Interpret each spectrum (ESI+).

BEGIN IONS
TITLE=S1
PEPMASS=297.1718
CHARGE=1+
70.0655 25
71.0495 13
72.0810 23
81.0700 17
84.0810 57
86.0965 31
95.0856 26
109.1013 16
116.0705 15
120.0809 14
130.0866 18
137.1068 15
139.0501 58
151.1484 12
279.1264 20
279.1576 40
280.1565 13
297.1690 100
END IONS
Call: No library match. No formula scored well. Fragments with one fitting formula: 151.1484 C11H19+, 137.1068 C8H13N2+, 120.0809 C8H10N+, 109.1013 C8H13+, 95.0856 C7H11+, 86.0965 C5H12N+, 84.0810 C5H10N+, 81.0700 C6H9+, 72.0810 C4H10N+, 71.0495 C4H7O+, 70.0655 C4H8N+. Often a marker: 120.0809 (phenylalanine immonium), 86.0965 (leucine or isoleucine immonium), 84.0810 (lysine or pipecolate immonium); isomers are possible. Observed at 2.3 min.

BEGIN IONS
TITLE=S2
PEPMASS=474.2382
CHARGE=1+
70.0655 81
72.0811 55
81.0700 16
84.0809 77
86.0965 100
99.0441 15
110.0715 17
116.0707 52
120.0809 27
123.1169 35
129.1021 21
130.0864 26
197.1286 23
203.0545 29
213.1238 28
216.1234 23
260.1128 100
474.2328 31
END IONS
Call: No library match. No formula scored well. Fragments with one fitting formula: 130.0864 C6H12NO2+, 123.1169 C9H15+, 120.0809 C8H10N+, 116.0707 C5H10NO2+, 86.0965 C5H12N+, 84.0809 C5H10N+, 81.0700 C6H9+, 72.0811 C4H10N+, 70.0655 C4H8N+. Often a marker: 120.0809 (phenylalanine immonium), 86.0965 (leucine or isoleucine immonium), 84.0809 (lysine or pipecolate immonium); isomers are possible. Observed at 2.3 min.

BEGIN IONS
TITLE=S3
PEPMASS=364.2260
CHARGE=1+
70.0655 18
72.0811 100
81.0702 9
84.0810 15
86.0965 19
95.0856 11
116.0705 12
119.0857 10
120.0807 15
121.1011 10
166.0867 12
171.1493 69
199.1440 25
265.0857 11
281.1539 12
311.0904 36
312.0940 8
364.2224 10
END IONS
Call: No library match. No formula scored well. Fragments with one fitting formula: 120.0807 C8H10N+, 119.0857 C9H11+, 116.0705 C5H10NO2+, 95.0856 C7H11+, 86.0965 C5H12N+, 84.0810 C5H10N+, 81.0702 C6H9+, 72.0811 C4H10N+, 70.0655 C4H8N+. Often a marker: 86.0965 (leucine or isoleucine immonium), 70.0655 (proline immonium); isomers are possible. Observed at 2.3 min.

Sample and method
Sample origin: Mus musculus
Instrument: Q Exactive
Study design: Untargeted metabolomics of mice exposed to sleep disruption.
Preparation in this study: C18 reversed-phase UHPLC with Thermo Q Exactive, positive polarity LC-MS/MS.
Strain: C57BL/6N
Treatment: sleep disruption (group not specified)
Method: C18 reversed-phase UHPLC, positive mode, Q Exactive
Data set: ONR MouseStudy
Accession: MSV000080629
